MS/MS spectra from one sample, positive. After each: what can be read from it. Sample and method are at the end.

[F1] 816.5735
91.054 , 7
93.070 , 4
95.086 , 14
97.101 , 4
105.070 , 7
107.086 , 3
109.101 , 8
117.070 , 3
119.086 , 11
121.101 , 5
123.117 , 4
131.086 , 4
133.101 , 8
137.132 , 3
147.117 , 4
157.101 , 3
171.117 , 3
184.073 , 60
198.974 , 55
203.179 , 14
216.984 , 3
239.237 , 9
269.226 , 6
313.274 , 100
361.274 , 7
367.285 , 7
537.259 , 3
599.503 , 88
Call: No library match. Formula: undetermined. Low-mass fragments fit 133.101 C10H13+, 119.086 C9H11+, 109.101 C8H13+, 105.070 C8H9+, 95.086 C7H11+, 91.054 C7H7+. Elutes at 2505 s.

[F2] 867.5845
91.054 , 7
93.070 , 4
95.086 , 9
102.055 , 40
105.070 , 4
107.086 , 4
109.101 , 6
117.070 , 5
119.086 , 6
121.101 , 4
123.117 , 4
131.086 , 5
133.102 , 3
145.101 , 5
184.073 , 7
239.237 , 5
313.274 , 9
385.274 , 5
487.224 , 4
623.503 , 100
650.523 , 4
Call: Probably PS 41:6, C47H80NO10P, as [M+NH4]+. Elutes at 2514 s.
Peak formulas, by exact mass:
  m/z 91.054 C7H7+
  m/z 93.070 C7H9+
  m/z 95.086 C7H11+
  m/z 102.055 C4H8NO2+
  m/z 107.086 C8H11+
  m/z 109.101 C8H13+
  m/z 117.070 C9H9+
  m/z 119.086 C9H11+
  m/z 123.117 C9H15+
  m/z 131.086 C10H11+
  m/z 145.101 C11H13+
  m/z 184.073 C5H15NO4P+
  m/z 239.237 C16H31O+
  m/z 313.274 C19H37O3+

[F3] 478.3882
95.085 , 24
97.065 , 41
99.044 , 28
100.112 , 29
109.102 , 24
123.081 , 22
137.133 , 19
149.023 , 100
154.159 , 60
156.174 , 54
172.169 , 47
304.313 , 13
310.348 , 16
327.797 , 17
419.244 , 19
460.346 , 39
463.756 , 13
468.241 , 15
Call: Best ion formula, uncertain: C29H52NO4+. This scan alone may not settle the call. Elutes at 2519 s.
Peak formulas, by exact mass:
  m/z 95.085 C7H11+
  m/z 97.065 C6H9O+
  m/z 99.044 C5H7O2+
  m/z 100.112 C6H14N+
  m/z 109.102 C8H13+
  m/z 123.081 C8H11O+
  m/z 137.133 C10H17+
  m/z 149.023 C8H5O3+
  m/z 154.159 C10H20N+
  m/z 156.174 C10H22N+
  m/z 172.169 C10H22NO+
  m/z 310.348 C21H44N+

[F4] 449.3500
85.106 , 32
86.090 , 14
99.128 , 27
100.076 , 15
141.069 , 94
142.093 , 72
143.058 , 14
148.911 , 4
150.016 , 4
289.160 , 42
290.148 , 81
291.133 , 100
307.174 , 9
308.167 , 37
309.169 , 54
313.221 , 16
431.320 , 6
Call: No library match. Formula: undetermined. Low-mass fragments fit 141.069 C11H9+, 100.076 C5H10NO+. Elutes at 2522 s.

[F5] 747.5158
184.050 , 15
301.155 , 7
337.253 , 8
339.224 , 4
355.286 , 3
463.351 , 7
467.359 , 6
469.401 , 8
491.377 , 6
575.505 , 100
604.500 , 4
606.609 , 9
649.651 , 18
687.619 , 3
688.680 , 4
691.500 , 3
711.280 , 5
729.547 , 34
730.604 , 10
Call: C40H76O10P+; most likely C40H75O10P as [M+H]+. No structure assigned. Class: Glycerophospholipids. Elutes at 2529 s.
Peak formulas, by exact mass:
  m/z 301.155 C15H26O4P+
  m/z 337.253 C24H33O+
  m/z 575.505 C37H67O4+

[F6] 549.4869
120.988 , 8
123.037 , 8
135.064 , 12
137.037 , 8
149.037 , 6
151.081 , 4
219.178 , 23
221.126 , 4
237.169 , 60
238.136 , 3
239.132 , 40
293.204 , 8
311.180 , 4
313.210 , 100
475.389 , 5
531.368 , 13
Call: Composition C35H65O4+; not identified further. This scan alone may not settle the call. Some main peaks are unassigned, so the spectrum may be mixed. Elutes at 2530 s.

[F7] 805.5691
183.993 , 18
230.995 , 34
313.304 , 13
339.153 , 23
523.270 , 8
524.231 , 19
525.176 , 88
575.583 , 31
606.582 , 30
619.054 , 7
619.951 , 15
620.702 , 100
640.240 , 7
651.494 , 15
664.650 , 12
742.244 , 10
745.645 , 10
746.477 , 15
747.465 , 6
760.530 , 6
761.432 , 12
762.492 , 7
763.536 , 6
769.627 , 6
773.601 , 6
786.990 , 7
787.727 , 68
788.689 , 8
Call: Best ion formula, uncertain: C42H82N2O10P+. Some main peaks are unassigned, so the spectrum may be mixed. Elutes at 2531 s.

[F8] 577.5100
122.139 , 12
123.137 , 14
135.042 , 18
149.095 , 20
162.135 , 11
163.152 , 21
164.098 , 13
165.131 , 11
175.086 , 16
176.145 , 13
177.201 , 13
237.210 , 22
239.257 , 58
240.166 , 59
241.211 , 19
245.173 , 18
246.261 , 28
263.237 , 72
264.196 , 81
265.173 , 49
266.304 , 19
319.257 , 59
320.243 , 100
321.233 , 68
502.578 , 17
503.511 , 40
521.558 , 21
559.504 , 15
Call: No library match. Formula: undetermined. Mass differences fit C2H2O3 to 503.511. Elutes at 2532 s.

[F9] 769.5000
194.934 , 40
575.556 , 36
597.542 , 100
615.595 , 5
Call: Best ion formula, uncertain: C40H75NaO10P+. Elutes at 2534 s.
Peak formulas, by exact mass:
  m/z 597.542 C37H73O5+

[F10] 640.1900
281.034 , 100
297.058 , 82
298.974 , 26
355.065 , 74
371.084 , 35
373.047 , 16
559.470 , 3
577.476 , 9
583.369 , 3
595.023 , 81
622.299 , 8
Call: Likely siloxane background ion. This scan alone may not settle the call. Elutes at 2542 s.

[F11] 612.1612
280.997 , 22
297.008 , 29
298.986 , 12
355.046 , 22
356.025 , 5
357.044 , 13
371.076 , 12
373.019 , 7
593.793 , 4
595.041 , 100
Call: Likely siloxane background ion. This scan alone may not settle the call. Elutes at 2543 s.

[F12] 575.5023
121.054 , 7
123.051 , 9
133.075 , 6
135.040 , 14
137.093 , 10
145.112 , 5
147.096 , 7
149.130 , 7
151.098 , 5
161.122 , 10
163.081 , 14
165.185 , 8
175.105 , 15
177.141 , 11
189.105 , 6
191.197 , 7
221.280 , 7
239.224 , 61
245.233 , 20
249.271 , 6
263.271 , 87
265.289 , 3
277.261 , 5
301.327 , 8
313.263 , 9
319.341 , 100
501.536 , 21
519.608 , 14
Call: Composition C37H67O4+; not identified further. This scan alone may not settle the call. Elutes at 2548 s.

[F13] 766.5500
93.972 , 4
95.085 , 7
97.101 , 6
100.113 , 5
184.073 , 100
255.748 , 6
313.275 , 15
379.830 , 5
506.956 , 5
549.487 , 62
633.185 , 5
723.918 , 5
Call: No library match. Formula: undetermined. Low-mass fragments fit 97.101 C7H13+, 95.085 C7H11+. Elutes at 2549 s.

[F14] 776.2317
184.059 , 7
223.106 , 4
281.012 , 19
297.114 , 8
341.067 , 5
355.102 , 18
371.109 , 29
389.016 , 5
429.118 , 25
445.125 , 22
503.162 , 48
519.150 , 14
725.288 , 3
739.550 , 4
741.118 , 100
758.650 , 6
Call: Likely siloxane background ion. This scan alone may not settle the call. Elutes at 2553 s.

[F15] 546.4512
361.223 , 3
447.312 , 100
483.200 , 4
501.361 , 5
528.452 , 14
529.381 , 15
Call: Best ion formula, uncertain: C34H60NO4+. This scan alone may not settle the call. Some main peaks are unassigned, so the spectrum may be mixed. Elutes at 2568 s.

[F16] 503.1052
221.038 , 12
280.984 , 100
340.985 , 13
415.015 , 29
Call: Likely siloxane background ion. This scan alone may not settle the call. Elutes at 2572 s.

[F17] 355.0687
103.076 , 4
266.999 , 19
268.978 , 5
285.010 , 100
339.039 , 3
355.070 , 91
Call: Likely siloxane background ion. Elutes at 2572 s.

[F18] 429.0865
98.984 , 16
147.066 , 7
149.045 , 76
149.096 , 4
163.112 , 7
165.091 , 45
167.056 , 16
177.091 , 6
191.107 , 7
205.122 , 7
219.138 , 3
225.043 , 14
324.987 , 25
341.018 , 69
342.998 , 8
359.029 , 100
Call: Likely siloxane background ion. Elutes at 2575 s.

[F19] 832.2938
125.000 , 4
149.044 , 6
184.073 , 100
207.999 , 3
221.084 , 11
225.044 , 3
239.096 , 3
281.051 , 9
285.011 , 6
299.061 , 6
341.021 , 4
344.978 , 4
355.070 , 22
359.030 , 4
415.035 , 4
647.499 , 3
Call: Likely siloxane background ion. Elutes at 2579 s.

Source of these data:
Sample origin: Mus musculus
Instrument: LTQ Orbitrap Velos
Material: lung
Method: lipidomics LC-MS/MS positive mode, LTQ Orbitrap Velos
Time: 7 days
Project: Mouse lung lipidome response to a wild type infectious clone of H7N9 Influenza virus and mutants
